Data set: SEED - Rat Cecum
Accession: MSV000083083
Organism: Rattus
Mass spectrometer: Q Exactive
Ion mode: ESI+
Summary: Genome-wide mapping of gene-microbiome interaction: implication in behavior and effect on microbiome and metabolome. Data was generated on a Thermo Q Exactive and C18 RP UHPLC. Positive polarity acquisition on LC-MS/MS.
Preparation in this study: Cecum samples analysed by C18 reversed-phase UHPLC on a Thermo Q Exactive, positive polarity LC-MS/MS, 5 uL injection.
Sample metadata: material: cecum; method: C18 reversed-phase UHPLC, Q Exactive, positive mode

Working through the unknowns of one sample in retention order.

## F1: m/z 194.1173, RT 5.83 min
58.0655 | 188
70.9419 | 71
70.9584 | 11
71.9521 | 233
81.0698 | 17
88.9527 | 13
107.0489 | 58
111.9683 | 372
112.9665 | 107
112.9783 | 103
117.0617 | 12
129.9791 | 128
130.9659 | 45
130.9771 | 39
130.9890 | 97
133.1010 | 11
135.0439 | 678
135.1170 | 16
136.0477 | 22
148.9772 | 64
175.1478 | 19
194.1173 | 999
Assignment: Ion C11H16NO2+, likely [M]+ of C11H16NO2; structure open.

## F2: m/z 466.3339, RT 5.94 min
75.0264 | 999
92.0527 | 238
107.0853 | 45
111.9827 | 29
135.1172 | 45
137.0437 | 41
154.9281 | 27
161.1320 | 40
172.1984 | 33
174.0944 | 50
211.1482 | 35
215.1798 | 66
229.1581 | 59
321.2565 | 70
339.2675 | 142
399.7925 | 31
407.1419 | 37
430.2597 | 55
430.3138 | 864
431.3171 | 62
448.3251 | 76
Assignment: [M+H]+ of C27H47NO3S; a weak lead is CSCCNC(=O)CCC(C)C1CCC2C3CCC4CC(O)CCC4(C)C3CC(O)C12C or something close to it. Class: Steroids and steroid derivatives. Confidence 0.52.
Chance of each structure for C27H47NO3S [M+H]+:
- CSCCNC(=O)CCC(C)C1CCC2C3CCC4CC(O)CCC4(C)C3CC(O)C12C, p=0.40
- CSCCNC(=O)CCC(C)C1CCC2C3C(O)CC4CC(O)CCC4(C)C3CCC12C, p=0.19
- not listed, p=0.41
Peaks:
- m/z 75.0264 C3H7S+
- m/z 92.0527 C3H10NS+
- m/z 107.0853 C8H11+
- m/z 135.1172 C10H15+
- m/z 161.1320 C12H17+
- m/z 174.0944 C8H16NOS+
- m/z 215.1798 C16H23+
- m/z 229.1581 C16H21O+
- m/z 321.2565 C24H33+ loss of C3H15NO3S
- m/z 339.2675 C24H35O+ loss of C3H13NO2S
- m/z 430.3138 C27H44NOS+ loss of 2 H2O
- m/z 448.3251 C27H46NO2S+ loss of H2O

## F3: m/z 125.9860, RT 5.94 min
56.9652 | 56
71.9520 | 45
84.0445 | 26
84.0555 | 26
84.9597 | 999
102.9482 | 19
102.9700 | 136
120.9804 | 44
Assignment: Reads as calcium adduct ion (CaC3H4NO2+). Confidence 0.65.

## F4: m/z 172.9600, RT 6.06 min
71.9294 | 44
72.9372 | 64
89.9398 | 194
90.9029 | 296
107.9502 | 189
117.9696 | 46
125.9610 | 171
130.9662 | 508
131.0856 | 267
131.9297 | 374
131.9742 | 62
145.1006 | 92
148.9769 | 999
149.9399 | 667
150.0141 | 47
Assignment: Likely inorganic or metal-containing ion. Confidence 0.80.

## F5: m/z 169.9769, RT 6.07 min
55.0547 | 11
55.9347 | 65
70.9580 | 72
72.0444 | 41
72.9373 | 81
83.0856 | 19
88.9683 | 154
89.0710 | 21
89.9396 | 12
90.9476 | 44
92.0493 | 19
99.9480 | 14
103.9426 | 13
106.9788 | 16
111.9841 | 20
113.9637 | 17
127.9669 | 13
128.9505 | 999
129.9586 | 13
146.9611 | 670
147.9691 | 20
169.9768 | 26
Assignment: Likely inorganic or metal-containing ion. Confidence 0.80.

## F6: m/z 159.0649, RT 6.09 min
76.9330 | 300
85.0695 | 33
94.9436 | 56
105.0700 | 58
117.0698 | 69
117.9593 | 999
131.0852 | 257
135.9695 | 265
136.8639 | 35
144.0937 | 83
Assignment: Likely inorganic or metal-containing ion. Confidence 0.80.

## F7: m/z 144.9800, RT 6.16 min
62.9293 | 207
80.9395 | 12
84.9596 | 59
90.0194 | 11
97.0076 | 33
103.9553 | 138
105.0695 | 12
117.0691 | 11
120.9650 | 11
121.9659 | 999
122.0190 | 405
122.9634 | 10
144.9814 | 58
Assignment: Likely inorganic or metal-containing ion. Confidence 0.80.

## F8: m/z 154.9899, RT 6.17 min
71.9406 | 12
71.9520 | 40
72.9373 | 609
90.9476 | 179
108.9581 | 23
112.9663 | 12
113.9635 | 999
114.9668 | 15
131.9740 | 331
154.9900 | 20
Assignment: Likely inorganic or metal-containing ion. Confidence 0.80.

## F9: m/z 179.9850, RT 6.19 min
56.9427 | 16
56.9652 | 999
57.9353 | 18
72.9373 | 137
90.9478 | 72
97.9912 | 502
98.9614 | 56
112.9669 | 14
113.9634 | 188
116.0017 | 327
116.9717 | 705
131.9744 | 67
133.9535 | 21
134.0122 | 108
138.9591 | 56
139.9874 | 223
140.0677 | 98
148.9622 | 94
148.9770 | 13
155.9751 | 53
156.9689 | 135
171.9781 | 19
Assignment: Likely inorganic or metal-containing ion. Confidence 0.80.

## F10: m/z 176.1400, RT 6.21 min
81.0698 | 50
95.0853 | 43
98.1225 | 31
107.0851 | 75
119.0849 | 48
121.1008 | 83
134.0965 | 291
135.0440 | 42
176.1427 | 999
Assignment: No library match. No formula scored well. Small ions: 95.0853 C7H11+, 81.0698 C6H9+.

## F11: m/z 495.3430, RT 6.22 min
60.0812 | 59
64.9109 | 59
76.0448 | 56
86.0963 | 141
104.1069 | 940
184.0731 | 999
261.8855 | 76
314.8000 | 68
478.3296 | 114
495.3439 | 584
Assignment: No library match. No formula scored well. Small ions: 104.1069 C5H14NO+, 86.0963 C5H12N+, 60.0812 C3H10N+.

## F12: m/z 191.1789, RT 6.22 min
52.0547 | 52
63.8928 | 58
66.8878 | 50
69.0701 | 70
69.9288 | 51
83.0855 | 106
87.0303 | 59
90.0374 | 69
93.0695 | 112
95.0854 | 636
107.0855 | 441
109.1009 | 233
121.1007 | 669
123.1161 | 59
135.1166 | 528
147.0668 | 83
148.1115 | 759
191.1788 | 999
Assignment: The ion is C14H23+. Confidence 1.00.
Peaks:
- m/z 69.0701 C5H9+ loss of C9H14
- m/z 83.0855 C6H11+ loss of C8H12
- m/z 93.0695 C7H9+ loss of C7H14
- m/z 95.0854 C7H11+ loss of C7H12
- m/z 107.0855 C8H11+ loss of C6H12
- m/z 109.1009 C8H13+ loss of C6H10
- m/z 121.1007 C9H13+ loss of C5H10
- m/z 123.1161 C9H15+ loss of C5H8
- m/z 135.1166 C10H15+ loss of C4H8
- m/z 191.1788 C14H23+ precursor

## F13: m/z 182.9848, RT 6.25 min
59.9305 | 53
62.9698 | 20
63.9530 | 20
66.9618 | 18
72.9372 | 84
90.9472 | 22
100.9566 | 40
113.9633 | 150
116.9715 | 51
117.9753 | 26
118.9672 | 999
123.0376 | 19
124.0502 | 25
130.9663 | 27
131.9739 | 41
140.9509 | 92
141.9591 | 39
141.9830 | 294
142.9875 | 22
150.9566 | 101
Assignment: Likely inorganic or metal-containing ion. Confidence 0.80.

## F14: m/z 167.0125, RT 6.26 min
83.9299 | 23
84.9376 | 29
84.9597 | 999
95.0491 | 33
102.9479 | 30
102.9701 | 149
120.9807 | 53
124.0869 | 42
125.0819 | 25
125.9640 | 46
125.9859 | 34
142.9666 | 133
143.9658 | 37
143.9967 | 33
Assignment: Likely inorganic or metal-containing ion. Confidence 0.80.

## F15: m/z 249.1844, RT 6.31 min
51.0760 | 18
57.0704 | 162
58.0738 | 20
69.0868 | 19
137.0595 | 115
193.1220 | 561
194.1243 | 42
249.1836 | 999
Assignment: [M+H]+ of C16H24O2, probably 3',5'-Bis(tert-butyl)-4'-hydroxyacetophenone, CC(=O)c1cc(C(C)(C)C)c(O)c(C(C)(C)C)c1. Confidence 0.76.
Chance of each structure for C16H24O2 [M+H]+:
- 3',5'-Bis(tert-butyl)-4'-hydroxyacetophenone, CC(=O)c1cc(C(C)(C)C)c(O)c(C(C)(C)C)c1, p=0.76
- 1-(3,5-ditert-butyl-2-hydroxyphenyl)ethanone, CC(=O)c1cc(C(C)(C)C)cc(C(C)(C)C)c1O, p=0.03
- 7-tert-butyl-2,2,8-trimethyl-3,4-dihydrochromen-6-ol, Cc1c2c(cc(O)c1C(C)(C)C)CCC(C)(C)O2, p=0.03
- not listed, p=0.18
Peaks:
- m/z 57.0704 C4H9+ (piece *C(C)(C)C)
- m/z 137.0595 C8H9O2+ loss of C8H16
- m/z 193.1220 C12H17O2+ (piece *c1cc(C(C)=O)cc(C(C)(C)C)c1O)
- m/z 249.1836 C16H25O2+ precursor
